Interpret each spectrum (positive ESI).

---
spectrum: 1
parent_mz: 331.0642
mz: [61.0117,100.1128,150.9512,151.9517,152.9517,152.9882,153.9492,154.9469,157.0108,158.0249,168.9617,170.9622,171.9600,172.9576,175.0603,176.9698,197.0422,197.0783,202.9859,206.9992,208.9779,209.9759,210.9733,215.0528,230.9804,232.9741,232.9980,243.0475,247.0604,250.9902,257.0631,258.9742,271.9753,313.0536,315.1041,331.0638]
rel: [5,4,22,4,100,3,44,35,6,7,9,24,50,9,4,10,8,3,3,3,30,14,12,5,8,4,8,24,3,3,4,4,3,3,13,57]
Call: Tentative composition C11H16NaO10+. Another ion of the same compound would help confirm this. Much of the strong signal is not assigned to this ion. RT = 1.7 min

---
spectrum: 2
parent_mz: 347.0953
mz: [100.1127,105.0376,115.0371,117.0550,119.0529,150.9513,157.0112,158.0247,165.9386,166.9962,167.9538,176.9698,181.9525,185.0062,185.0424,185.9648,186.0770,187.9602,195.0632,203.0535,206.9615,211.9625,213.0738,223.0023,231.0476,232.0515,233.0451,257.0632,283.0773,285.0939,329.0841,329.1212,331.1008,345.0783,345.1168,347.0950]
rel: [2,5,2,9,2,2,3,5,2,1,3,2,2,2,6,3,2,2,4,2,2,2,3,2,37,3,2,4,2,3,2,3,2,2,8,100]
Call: Ion C12H20NaO10+, likely [M+Na]+ of C12H20O10; structure open. This scan alone may not settle the call. RT = 1.7 min.
Annotated peaks: 347.0950: C12H20NaO10+ precursor; 329.0841: C12H18NaO9+ (H2O lost); 285.0939: C11H18NaO7+ (CH2O3 lost); 257.0632: C9H14NaO7+ (C3H6O3 lost); 231.0476: C7H12NaO7+; 213.0738: C8H14NaO5+; 203.0535: C6H12NaO6+; 195.0632: C8H12NaO4+; 185.0424: C6H10NaO5+; 185.0062: C5H6NaO6+; 166.9962: C5H4NaO5+; 157.0112: C4H6NaO5+; 117.0550: C5H9O3+; 115.0371: C3H8NaO3+

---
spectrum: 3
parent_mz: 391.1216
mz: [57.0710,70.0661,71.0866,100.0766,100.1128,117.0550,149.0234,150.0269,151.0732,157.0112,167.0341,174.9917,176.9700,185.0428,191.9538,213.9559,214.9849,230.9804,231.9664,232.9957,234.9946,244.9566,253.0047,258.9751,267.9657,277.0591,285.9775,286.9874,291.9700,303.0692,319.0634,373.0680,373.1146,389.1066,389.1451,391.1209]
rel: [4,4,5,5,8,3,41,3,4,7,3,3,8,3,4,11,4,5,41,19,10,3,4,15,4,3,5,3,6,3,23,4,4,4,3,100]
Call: Reads as metal adduct ion. RT = 1.7 min

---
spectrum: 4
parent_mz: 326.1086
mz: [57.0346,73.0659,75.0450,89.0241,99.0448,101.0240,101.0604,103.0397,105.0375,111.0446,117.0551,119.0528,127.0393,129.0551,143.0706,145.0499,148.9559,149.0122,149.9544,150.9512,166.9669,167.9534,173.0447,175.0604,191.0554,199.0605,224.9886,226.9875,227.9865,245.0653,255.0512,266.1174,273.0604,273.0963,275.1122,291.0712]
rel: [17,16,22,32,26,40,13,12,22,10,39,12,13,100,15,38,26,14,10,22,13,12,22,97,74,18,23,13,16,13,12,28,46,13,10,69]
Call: Ion C11H20NO10+, likely [M+NH4]+ of C11H16O10; structure open. RT = 1.7 min.
Annotated peaks: 291.0712: C11H15O9+ (H2O + NH3 lost); 273.0604: C11H13O8+ (2 H2O + NH3 lost); 255.0512: C11H11O7+ (H9NO3 lost); 245.0653: C10H13O7+ (CH7NO3 lost); 224.9886: C5H5O10+; 199.0605: C9H11O5+; 191.0554: C7H11O6+; 175.0604: C7H11O5+; 173.0447: C7H9O5+; 145.0499: C6H9O4+; 143.0706: C7H11O3+; 129.0551: C6H9O3+; 127.0393: C6H7O3+; 117.0551: C5H9O3+; 111.0446: C6H7O2+; 103.0397: C4H7O3+; 101.0604: C5H9O2+; 101.0240: C4H5O3+; 99.0448: C5H7O2+; 89.0241: C3H5O3+; 75.0450: C3H7O2+; 73.0659: C4H9O+; 57.0346: C3H5O+

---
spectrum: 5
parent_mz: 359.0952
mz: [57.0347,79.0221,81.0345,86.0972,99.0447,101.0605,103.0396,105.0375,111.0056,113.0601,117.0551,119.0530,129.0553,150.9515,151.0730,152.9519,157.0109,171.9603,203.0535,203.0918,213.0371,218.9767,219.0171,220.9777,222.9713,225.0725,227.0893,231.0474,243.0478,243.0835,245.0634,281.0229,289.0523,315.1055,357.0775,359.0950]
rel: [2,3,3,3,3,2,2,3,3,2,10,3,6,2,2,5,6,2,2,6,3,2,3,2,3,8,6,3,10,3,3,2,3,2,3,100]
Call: Precursor loses CO2 to 315.1055, C6H10O4 to 213.0371. Low-mass fragments fit 129.0553 C6H9O3+, 117.0551 C5H9O3+, 103.0396 C4H7O3+, 101.0605 C5H9O2+, 99.0447 C5H7O2+, 86.0972 C5H12N+, 81.0345 C5H5O+, 57.0347 C3H5O+. No formula scored well. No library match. RT = 1.8 min

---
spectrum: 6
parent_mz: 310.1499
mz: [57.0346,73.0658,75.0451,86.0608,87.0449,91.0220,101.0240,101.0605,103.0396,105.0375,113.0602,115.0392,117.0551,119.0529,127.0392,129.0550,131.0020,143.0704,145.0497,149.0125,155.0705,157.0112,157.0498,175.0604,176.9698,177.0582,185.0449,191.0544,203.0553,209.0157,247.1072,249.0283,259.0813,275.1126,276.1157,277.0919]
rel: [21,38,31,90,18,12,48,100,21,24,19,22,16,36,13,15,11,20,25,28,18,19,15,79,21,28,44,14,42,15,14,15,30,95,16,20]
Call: Tentative composition C12H24NO8+. RT = 1.8 min.
Annotated peaks: 275.1126: C12H19O7+ (H2O + NH3 lost); 175.0604: C7H11O5+; 157.0498: C7H9O4+; 155.0705: C8H11O3+; 145.0497: C6H9O4+; 143.0704: C7H11O3+; 129.0550: C6H9O3+; 127.0392: C6H7O3+; 117.0551: C5H9O3+; 115.0392: C5H7O3+; 113.0602: C6H9O2+; 103.0396: C4H7O3+; 101.0605: C5H9O2+; 101.0240: C4H5O3+; 87.0449: C4H7O2+; 75.0451: C3H7O2+; 73.0658: C4H9O+; 57.0346: C3H5O+

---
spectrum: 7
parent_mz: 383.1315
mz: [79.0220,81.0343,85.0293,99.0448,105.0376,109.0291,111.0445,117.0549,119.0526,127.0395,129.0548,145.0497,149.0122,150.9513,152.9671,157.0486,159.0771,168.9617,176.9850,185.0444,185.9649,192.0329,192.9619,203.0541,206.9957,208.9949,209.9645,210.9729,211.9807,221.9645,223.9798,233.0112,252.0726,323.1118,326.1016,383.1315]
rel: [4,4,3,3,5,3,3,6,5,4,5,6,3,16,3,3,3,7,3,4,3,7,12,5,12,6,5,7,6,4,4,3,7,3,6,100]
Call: Precursor loses C2H4O2 to 323.1118. Low-mass fragments fit 117.0549 C5H9O3+, 109.0291 C6H5O2+, 99.0448 C5H7O2+, 85.0293 C4H5O2+, 81.0343 C5H5O+. No formula scored well. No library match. RT = 1.8 min

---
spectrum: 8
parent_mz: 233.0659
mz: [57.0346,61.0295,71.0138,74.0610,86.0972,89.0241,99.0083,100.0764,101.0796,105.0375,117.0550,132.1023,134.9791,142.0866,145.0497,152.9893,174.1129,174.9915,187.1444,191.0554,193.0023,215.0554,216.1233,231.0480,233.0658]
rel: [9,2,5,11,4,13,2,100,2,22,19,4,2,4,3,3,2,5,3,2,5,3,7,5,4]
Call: Low-mass fragments fit 117.0550 C5H9O3+, 89.0241 C3H5O3+, 74.0610 C3H8NO+, 71.0138 C3H3O2+, 57.0346 C3H5O+. No formula scored well. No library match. RT = 1.8 min

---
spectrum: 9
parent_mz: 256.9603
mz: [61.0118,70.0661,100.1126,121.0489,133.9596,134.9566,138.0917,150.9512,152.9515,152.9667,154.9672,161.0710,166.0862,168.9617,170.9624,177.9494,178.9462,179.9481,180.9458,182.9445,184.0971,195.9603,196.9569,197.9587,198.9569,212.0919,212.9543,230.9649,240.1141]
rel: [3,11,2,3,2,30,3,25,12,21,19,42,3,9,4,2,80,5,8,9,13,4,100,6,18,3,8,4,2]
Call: Reads as inorganic or metal-containing ion. RT = 1.8 min

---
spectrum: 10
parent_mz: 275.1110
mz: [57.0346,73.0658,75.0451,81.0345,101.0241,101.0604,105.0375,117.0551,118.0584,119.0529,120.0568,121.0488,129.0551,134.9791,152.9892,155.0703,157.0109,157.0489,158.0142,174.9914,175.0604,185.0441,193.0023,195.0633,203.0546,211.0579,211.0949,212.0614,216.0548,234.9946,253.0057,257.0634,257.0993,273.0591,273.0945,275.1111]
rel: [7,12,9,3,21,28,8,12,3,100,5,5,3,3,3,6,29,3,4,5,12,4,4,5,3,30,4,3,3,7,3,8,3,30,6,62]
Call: Low-mass fragments fit 117.0551 C5H9O3+, 101.0604 C5H9O2+, 75.0451 C3H7O2+, 73.0658 C4H9O+, 57.0346 C3H5O+. Candidate ion formulas, none certain: C16H19O2S+ (score 0.08, explains 58%). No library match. RT = 1.8 min

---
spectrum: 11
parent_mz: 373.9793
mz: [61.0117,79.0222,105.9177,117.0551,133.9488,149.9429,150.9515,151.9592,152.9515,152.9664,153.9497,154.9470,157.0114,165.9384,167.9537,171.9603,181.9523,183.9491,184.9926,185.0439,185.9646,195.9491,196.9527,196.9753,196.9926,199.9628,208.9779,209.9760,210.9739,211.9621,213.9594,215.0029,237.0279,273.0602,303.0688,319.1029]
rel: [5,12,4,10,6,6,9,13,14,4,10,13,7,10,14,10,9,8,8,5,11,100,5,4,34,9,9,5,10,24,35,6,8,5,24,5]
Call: Reads as inorganic or metal-containing ion. RT = 1.8 min

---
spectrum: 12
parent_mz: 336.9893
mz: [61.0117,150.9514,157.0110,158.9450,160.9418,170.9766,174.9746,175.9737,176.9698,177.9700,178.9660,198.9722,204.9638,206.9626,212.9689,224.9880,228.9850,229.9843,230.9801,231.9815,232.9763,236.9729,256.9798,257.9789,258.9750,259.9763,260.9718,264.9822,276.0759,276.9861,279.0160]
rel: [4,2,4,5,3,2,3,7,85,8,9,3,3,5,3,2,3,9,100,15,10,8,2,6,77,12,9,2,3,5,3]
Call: Reads as inorganic or metal-containing ion. RT = 1.9 min

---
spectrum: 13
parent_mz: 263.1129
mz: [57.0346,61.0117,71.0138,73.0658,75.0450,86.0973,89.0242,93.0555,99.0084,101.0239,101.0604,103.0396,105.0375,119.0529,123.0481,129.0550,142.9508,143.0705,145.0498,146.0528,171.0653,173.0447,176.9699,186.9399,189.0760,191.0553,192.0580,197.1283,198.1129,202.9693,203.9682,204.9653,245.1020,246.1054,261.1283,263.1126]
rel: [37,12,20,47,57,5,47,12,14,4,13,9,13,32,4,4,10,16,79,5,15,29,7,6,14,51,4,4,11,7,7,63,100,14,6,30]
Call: Precursor loses C6H10O5 to 101.0604. Low-mass fragments fit 103.0396 C4H7O3+, 101.0604 C5H9O2+, 99.0084 C4H3O3+, 93.0555 C3H9O3+, 89.0242 C3H5O3+, 86.0973 C5H12N+, 75.0450 C3H7O2+, 73.0658 C4H9O+, 71.0138 C3H3O2+, 57.0346 C3H5O+. No formula scored well. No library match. RT = 1.9 min

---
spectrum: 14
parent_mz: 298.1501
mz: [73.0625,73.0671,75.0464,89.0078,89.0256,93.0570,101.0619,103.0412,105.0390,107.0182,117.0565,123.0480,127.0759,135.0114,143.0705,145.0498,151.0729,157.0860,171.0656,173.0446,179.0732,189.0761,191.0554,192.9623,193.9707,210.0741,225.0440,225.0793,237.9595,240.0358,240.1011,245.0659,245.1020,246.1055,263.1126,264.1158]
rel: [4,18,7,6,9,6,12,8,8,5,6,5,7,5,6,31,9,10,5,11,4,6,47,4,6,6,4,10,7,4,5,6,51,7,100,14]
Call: Ion C11H24NO8+, likely [M+NH4]+ of C11H20O8; structure open. This scan alone may not settle the call. RT = 1.9 min.
Annotated peaks: 263.1126: C11H19O7+ (H2O + NH3 lost); 245.1020: C11H17O6+ (2 H2O + NH3 lost); 189.0761: C8H13O5+; 171.0656: C8H11O4+; 157.0860: C8H13O3+; 145.0498: C6H9O4+; 143.0705: C7H11O3+; 127.0759: C7H11O2+

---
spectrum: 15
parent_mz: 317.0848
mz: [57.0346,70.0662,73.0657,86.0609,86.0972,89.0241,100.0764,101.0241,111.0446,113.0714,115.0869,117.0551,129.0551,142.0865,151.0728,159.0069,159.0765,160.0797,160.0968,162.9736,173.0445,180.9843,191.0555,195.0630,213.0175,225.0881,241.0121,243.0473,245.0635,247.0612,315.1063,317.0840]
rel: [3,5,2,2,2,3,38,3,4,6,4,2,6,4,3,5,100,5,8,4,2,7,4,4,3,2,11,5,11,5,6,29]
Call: Low-mass fragments fit 159.0765 C6H11N2O3+, 113.0714 C5H9N2O+, 100.0764 C5H10NO+, 70.0662 C4H8N+. No formula scored well. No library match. RT = 1.9 min

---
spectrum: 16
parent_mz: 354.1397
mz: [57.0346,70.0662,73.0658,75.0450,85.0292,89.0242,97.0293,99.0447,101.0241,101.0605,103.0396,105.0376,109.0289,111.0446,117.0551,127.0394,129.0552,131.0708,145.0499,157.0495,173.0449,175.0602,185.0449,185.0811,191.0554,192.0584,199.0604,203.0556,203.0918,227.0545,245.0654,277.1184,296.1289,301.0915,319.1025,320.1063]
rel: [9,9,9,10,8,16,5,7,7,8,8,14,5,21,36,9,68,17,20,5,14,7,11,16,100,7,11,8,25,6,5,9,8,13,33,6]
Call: Ion C13H24NO10+, likely [M+NH4]+ of C13H20O10; structure open. RT = 1.9 min.
Annotated peaks: 319.1025: C13H19O9+ (H2O + NH3 lost); 301.0915: C13H17O8+ (2 H2O + NH3 lost); 245.0654: C10H13O7+; 227.0545: C10H11O6+; 203.0918: C9H15O5+; 203.0556: C8H11O6+; 191.0554: C7H11O6+; 185.0811: C9H13O4+; 185.0449: C8H9O5+; 175.0602: C7H11O5+; 173.0449: C7H9O5+; 157.0495: C7H9O4+; 145.0499: C6H9O4+; 131.0708: C6H11O3+; 129.0552: C6H9O3+; 127.0394: C6H7O3+; 117.0551: C5H9O3+; 111.0446: C6H7O2+; 109.0289: C6H5O2+; 103.0396: C4H7O3+; 101.0605: C5H9O2+; 101.0241: C4H5O3+; 99.0447: C5H7O2+; 97.0293: C5H5O2+; 89.0242: C3H5O3+; 85.0292: C4H5O2+; 75.0450: C3H7O2+; 73.0658: C4H9O+; 57.0346: C3H5O+

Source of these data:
Sample origin: Fusarium fujikuroi
Acquired on: Q Exactive
Run details: medium: low-nitrogen ICI medium (6 mM NH4NO3); treatment: unconditioned medium control; material: culture extract
Data set: Fusarium
Tags: Co-Culture 10% ICI 100% ICI
